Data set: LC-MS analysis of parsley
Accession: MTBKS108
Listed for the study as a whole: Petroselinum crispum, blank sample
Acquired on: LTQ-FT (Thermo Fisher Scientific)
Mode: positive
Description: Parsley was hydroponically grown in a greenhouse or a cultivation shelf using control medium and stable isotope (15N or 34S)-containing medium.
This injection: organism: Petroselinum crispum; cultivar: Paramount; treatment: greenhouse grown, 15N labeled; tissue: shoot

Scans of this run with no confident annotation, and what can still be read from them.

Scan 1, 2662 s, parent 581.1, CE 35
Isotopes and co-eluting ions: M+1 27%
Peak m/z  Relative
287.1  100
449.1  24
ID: Composition C26H29O15+; not identified further. A better scan would help confirm this.

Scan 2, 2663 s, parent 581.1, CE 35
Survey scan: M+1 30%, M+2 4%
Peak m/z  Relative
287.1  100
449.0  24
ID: [M]+ of C26H29O15; a weak lead is Cyanidine-3-O-sambubioside, OCC1OC(Oc2cc3c(O)cc(O)cc3[o+]c2-c2ccc(O)c(O)c2)C(OC2OCC(O)C(O)C2O)C(O)C1O or something close to it. A better scan would help confirm this.
Chance of each structure: Cyanidine-3-O-sambubioside, OCC1OC(Oc2cc3c(O)cc(O)cc3[o+]c2-c2ccc(O)c(O)c2)C(OC2OCC(O)C(O)C2O)C(O)C1O as [M]+, p=0.22; O=c1c(OC2OC(CO)C(O)C(OC3OCC(O)C(O)C3O)C2O)c(-c2ccc(O)cc2)oc2cc(O)cc(O)c12 as [M+H]+, p=0.04; not listed, p=0.74

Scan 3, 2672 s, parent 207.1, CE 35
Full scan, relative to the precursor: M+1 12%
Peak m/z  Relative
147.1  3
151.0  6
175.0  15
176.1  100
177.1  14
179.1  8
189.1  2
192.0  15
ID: Tentative composition C12H15O3+. A better scan would help confirm this.

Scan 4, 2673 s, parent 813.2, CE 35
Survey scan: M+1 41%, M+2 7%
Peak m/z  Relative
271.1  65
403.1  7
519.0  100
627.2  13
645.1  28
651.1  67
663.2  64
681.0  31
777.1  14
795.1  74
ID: Composition C35H41O22+; not identified further. A better scan would help confirm this.

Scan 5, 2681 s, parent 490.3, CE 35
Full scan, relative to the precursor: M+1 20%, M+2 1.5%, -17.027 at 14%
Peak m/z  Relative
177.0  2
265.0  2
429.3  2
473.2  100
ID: Tentative composition C21H48NO11+. The call may need more than this one scan.

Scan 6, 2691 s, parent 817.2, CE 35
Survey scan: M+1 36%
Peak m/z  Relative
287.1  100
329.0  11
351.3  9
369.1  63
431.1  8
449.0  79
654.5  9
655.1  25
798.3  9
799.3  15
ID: Tentative composition C38H41O20+. A better scan would help confirm this.

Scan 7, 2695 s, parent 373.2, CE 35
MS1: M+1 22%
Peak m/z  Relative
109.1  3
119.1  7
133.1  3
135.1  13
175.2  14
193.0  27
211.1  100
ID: Tentative composition C19H33O7+. The call may need more than this one scan.

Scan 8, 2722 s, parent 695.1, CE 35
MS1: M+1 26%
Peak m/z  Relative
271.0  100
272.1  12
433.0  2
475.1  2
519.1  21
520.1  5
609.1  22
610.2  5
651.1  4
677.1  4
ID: Tentative composition C30H31O19+. A better scan would help confirm this.

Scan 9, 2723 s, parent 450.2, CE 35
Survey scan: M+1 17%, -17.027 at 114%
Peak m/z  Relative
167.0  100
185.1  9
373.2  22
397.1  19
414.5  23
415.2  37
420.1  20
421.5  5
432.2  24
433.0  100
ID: Tentative composition C19H32NO11+. The call may need more than this one scan.

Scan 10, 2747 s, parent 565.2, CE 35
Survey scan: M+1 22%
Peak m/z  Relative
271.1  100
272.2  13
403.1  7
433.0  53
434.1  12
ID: Tentative composition C26H29O14+. A better scan would help confirm this.

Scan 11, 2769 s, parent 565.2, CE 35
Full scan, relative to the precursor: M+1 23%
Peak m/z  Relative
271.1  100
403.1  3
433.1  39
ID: Composition C26H29O14+; not identified further. A better scan would help confirm this.

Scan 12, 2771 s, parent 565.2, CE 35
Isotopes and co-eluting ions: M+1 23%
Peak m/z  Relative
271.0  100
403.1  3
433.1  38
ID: Composition C26H29O14+; not identified further. A better scan would help confirm this.

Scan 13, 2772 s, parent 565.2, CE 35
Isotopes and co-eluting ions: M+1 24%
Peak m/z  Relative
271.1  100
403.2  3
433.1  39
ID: Composition C26H29O14+; not identified further. A better scan would help confirm this.

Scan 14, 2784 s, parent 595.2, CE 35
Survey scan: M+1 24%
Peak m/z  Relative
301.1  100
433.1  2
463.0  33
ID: Composition C27H31O15+; not identified further. A better scan would help confirm this.

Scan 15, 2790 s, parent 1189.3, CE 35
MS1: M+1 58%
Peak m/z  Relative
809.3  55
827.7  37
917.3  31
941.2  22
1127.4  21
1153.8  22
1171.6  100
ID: Tentative composition C54H61O30+. A better scan would help confirm this.

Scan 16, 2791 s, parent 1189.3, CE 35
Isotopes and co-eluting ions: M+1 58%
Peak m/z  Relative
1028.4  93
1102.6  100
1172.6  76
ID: Tentative composition C54H61O30+. A better scan would help confirm this.

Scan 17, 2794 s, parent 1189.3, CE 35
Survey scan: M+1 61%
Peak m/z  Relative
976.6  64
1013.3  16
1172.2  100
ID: Tentative composition C54H61O30+. A better scan would help confirm this.

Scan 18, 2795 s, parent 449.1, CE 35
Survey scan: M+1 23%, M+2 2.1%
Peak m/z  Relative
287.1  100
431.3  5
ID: Tentative composition C21H21O11+. A better scan would help confirm this.

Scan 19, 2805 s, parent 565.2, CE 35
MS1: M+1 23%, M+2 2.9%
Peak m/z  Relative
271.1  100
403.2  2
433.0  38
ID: Composition C26H29O14+; not identified further. A better scan would help confirm this.

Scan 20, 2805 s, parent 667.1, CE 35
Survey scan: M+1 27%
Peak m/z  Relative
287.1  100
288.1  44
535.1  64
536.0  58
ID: Composition C29H31O18+; not identified further. A better scan would help confirm this.

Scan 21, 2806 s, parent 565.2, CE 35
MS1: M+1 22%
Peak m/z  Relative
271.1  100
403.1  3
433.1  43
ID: Composition C26H29O14+; not identified further. A better scan would help confirm this.

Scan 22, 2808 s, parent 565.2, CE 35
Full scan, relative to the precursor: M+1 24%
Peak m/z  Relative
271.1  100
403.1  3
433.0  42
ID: Composition C26H29O14+; not identified further. A better scan would help confirm this.

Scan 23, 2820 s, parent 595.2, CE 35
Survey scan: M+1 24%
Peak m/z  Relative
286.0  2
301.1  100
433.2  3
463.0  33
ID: Composition C27H31O15+; not identified further. A better scan would help confirm this.

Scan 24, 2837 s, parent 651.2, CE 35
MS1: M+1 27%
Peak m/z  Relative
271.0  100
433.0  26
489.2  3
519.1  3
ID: Tentative composition C29H31O17+. A better scan would help confirm this.

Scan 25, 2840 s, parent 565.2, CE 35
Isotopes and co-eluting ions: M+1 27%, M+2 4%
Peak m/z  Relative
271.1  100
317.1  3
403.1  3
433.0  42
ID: Tentative composition C26H29O14+. A better scan would help confirm this.

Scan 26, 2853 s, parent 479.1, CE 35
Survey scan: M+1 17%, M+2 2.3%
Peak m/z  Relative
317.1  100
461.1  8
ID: Tentative composition C22H23O12+. A better scan would help confirm this.

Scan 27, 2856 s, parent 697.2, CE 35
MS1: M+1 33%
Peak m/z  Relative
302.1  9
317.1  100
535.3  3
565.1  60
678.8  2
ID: Composition C30H33O19+; not identified further. A better scan would help confirm this.

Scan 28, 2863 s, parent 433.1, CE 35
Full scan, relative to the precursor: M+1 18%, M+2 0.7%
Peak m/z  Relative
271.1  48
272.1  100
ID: Tentative composition C21H21O10+. Possibly formed in the source.

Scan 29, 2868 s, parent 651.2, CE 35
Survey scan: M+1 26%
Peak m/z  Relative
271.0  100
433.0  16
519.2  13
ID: Composition C29H31O17+; not identified further. A better scan would help confirm this.

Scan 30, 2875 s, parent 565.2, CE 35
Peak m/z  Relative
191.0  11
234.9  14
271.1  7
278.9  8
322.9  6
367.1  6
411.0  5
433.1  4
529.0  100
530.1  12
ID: Composition C26H29O14+; not identified further. A better scan would help confirm this. The spectrum may be mixed.

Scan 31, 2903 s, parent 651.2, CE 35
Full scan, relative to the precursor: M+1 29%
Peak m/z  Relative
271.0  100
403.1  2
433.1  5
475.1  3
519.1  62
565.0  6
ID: Composition C29H31O17+; not identified further. A better scan would help confirm this.

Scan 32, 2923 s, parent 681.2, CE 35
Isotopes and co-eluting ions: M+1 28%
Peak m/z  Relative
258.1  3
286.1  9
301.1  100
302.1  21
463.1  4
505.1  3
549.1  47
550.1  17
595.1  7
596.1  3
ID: Composition C30H33O18+; not identified further. A better scan would help confirm this.

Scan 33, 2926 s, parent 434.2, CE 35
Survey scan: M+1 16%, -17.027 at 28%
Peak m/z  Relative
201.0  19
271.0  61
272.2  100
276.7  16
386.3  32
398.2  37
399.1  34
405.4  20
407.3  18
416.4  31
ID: Tentative composition C19H32NO10+. The call may need more than this one scan.

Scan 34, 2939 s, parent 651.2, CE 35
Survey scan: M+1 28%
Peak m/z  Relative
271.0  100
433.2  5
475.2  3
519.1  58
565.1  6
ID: Likely formula C29H30O17 ([M+H]+, ion C29H31O17+). A better scan would help confirm this.
